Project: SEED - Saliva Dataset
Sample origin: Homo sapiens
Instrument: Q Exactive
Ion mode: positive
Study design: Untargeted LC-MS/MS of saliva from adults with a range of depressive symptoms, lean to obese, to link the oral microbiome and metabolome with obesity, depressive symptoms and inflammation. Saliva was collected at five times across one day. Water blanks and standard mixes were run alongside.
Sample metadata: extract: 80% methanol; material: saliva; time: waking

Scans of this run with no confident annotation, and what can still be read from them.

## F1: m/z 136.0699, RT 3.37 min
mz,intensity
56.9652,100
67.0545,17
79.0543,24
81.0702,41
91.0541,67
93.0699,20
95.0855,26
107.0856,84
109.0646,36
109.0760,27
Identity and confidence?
No confident match or formula.

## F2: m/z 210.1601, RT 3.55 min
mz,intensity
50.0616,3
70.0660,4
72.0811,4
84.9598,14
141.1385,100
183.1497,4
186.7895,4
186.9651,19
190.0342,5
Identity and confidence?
Small ions: 141.1385 C8H17N2+. Formula candidates: C11H20N3O+ (score 0.29, explains 46%).

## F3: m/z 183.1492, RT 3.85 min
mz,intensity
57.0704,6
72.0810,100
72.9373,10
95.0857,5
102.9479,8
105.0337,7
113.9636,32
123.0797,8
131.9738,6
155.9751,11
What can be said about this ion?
Ion formula probably C10H19N2O+. Confidence 0.75.
Annotated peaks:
57.0704 = C4H9+
72.0810 = C4H10N+
95.0857 = C7H11+ loss of C3H8N2O
123.0797 = C8H11O+ loss of C2H8N2

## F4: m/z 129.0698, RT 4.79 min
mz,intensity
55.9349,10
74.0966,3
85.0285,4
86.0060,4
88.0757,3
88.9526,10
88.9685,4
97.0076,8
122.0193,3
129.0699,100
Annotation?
Ion formula probably C10H9+. Possibly formed in the source.

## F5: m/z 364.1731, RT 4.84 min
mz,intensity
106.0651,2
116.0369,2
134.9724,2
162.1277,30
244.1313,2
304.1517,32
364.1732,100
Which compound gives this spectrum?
Ion formula probably C17H27NNaO6+. Confidence 0.71.
Annotated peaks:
106.0651 = C7H8N+
162.1277 = C11H16N+
244.1313 = C13H19NNaO2+
304.1517 = C15H23NNaO4+ loss of C2H4O2
364.1732 = C17H27NNaO6+ (precursor)

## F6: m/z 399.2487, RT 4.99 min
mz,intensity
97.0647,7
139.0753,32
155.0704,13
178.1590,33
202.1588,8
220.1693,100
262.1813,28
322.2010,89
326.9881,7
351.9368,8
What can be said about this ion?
Formula candidates: C20H35N2O6+ (score 0.73, explains 82%). The first would be C20H34N2O6 as [M+H]+. If C20H35N2O6+: peaks explained: 322.2010 C18H28NO4+, 262.1813 C16H24NO2+, 220.1693 C14H22NO+, 202.1588 C14H20N+, 178.1590 C12H20N+, 155.0704 C8H11O3+, 139.0753 C8H11O2+, 97.0647 C6H9O+.

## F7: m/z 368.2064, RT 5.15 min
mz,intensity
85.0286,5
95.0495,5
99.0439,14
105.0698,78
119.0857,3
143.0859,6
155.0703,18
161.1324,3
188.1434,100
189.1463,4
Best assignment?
Ion formula probably C19H30NO6+. Confidence 0.82.
Annotated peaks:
85.0286 = C4H5O2+
95.0495 = C6H7O+
99.0439 = C5H7O2+
105.0698 = C8H9+
143.0859 = C11H11+
155.0703 = C8H11O3+
188.1434 = C13H18N+

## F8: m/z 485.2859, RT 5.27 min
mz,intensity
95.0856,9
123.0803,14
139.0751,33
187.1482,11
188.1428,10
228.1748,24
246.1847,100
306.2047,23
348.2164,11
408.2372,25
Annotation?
Ion C24H41N2O8+, likely [M+NH4]+ of C24H37NO8; structure open. Confidence 0.77.
Annotated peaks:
95.0856 = C7H11+
123.0803 = C8H11O+
139.0751 = C8H11O2+
187.1482 = C14H19+
188.1428 = C13H18N+
228.1748 = C16H22N+
246.1847 = C16H24NO+
348.2164 = C20H30NO4+
408.2372 = C22H34NO6+ loss of C2H7NO2

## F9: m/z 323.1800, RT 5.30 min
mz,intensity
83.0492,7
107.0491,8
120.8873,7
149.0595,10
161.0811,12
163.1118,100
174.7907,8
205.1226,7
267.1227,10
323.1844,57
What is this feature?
Small ions: 163.1118 C11H15O+, 161.0811 C7H13O4+, 107.0491 C7H7O+, 83.0492 C5H7O+. Formula candidates: C13H27N2O7+ (score 0.15, explains 58%).

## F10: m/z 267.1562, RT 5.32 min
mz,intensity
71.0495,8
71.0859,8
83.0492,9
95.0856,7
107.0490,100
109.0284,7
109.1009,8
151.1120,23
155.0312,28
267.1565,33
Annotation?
Ion C13H24NaO4+, likely [M+Na]+ of C13H24O4; structure open. A better scan would help confirm this. Confidence 0.87.
Annotated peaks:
71.0495 = C4H7O+
71.0859 = C5H11+
83.0492 = C5H7O+
95.0856 = C7H11+
107.0490 = C7H7O+
109.0284 = C6H5O2+
109.1009 = C8H13+
151.1120 = C10H15O+
155.0312 = C5H8NaO4+
267.1565 = C13H24NaO4+ (precursor)

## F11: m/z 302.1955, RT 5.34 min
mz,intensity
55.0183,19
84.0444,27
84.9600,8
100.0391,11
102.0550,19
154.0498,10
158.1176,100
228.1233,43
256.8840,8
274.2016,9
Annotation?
Ion C15H28NO5+, likely [M+H]+ of C15H27NO5; structure open. Confidence 0.86.
Annotated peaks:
55.0183 = C3H3O+
84.0444 = C4H6NO+
100.0391 = C4H6NO2+
102.0550 = C4H8NO2+
154.0498 = C7H8NO3+
158.1176 = C8H16NO2+
228.1233 = C11H18NO4+ loss of C4H10O
274.2016 = C14H28NO4+ loss of CO

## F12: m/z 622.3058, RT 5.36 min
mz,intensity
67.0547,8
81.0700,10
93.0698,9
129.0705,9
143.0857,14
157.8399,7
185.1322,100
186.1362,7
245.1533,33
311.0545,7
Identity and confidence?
Ion formula probably C28H48NO14+. Confidence 0.76.
Annotated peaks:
67.0547 = C5H7+
81.0700 = C6H9+
93.0698 = C7H9+
129.0705 = C10H9+
143.0857 = C11H11+
185.1322 = C14H17+
245.1533 = C16H21O2+
311.0545 = C17H11O6+
Chance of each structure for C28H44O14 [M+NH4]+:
C=C(C(=O)OC)C1CCC2(C)C(OC3OC(CO)C(O)C(O)C3O)CCC(=C)C2C1OC1OC(CO)C(O)C(O)C1O (in silico): 0.07
C=C(C(=O)OC)C1CCC2(C)C(OC3OC(CO)C(OC4OC(CO)C(O)C(O)C4O)C(O)C3O)CCC(=C)C2C1O (in silico): 0.03
something else: 0.90

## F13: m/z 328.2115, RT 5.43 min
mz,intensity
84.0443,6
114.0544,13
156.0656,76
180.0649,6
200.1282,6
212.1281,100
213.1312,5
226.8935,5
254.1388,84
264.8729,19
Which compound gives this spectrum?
Ion formula probably C17H30NO5+. Confidence 0.60.
Annotated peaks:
84.0443 = C4H6NO+
114.0544 = C5H8NO2+
156.0656 = C7H10NO3+
180.0649 = C9H10NO3+
200.1282 = C10H18NO3+
212.1281 = C11H18NO3+
254.1388 = C13H20NO4+ loss of C4H10O

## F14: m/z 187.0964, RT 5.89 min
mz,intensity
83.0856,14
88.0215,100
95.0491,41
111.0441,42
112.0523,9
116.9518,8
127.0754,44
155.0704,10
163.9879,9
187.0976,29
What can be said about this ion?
Composition C9H15O4+; not identified further. Confidence 0.98.
Annotated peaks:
83.0856 = C6H11+
95.0491 = C6H7O+ loss of C3H8O3
111.0441 = C6H7O2+ loss of C3H8O2
127.0754 = C7H11O2+ loss of C2H4O2
155.0704 = C8H11O3+ loss of CH4O
187.0976 = C9H15O4+ (precursor)

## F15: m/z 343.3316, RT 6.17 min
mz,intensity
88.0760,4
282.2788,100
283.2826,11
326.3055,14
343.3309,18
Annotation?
Ion C20H43N2O2+, likely [M+H]+ of C20H42N2O2; structure open. Confidence 0.99.
Annotated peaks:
282.2788 = C18H36NO+ loss of C2H7NO
326.3055 = C20H40NO2+ loss of NH3
343.3309 = C20H43N2O2+ (precursor)
Chance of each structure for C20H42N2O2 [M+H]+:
N-[2-(2-hydroxyethylamino)ethyl]hexadecanamide, CCCCCCCCCCCCCCCC(=O)NCCNCCO: 0.30
CCCCCCCCCCCCCCCC(=O)N(CCN)CCO (in silico): 0.09
something else: 0.61

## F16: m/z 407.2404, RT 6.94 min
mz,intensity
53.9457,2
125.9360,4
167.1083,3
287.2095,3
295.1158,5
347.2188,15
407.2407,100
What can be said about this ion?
Ion formula probably C21H36NaO6+. Confidence 0.86.
Annotated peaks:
295.1158 = C13H20NaO6+
347.2188 = C19H32NaO4+ loss of C2H4O2
407.2407 = C21H36NaO6+ (precursor)

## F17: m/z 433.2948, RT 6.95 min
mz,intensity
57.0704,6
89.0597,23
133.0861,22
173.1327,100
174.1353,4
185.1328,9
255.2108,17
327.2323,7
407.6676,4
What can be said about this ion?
[M+H]+ of C26H40O5; best candidate, uncertain: CC(C)c1ccc2c(c1)CCC1C(C)(C(=O)OCCOCCOCCO)CCCC21C. Likely class: Prenol lipids. Confidence 0.67.
Annotated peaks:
57.0704 = C4H9+
173.1327 = C13H17+
185.1328 = C14H17+
255.2108 = C19H27+
327.2323 = C22H31O2+
Chance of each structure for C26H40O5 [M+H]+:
CC(C)c1ccc2c(c1)CCC1C(C)(C(=O)OCCOCCOCCO)CCCC21C: 0.67
something else: 0.33

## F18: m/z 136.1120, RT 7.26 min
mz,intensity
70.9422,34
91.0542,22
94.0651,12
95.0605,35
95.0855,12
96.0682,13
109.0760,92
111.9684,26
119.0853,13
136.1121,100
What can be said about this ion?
Ion formula probably C9H14N+. The call may need more than this one scan.

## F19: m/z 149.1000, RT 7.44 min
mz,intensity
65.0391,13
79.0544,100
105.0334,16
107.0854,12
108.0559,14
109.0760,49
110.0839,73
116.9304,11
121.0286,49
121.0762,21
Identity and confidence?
Unknown.

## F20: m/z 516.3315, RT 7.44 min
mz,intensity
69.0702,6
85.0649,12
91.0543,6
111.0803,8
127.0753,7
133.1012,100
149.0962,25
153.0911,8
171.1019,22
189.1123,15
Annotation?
Ion C30H46NO6+, likely [M+NH4]+ of C30H42O6; structure open. Confidence 0.75.
Annotated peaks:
69.0702 = C5H9+
85.0649 = C5H9O+
91.0543 = C7H7+
111.0803 = C7H11O+
127.0753 = C7H11O2+
133.1012 = C10H13+
149.0962 = C10H13O+
153.0911 = C9H13O2+
171.1019 = C9H15O3+
189.1123 = C9H17O4+

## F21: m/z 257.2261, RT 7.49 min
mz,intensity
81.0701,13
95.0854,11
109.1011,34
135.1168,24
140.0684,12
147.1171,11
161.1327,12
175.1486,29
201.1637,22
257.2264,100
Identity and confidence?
Ion formula probably C19H29+. The call may need more than this one scan. Confidence 0.79.
Annotated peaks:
81.0701 = C6H9+
95.0854 = C7H11+
109.1011 = C8H13+
135.1168 = C10H15+
147.1171 = C11H15+
161.1327 = C12H17+ loss of C7H12
175.1486 = C13H19+ loss of C6H10
201.1637 = C15H21+ loss of C4H8
257.2264 = C19H29+ (precursor)

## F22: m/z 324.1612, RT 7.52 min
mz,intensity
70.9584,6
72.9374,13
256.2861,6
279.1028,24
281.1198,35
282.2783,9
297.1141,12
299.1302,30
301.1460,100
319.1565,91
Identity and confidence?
Neutral losses: C2H7N to 279.1028.
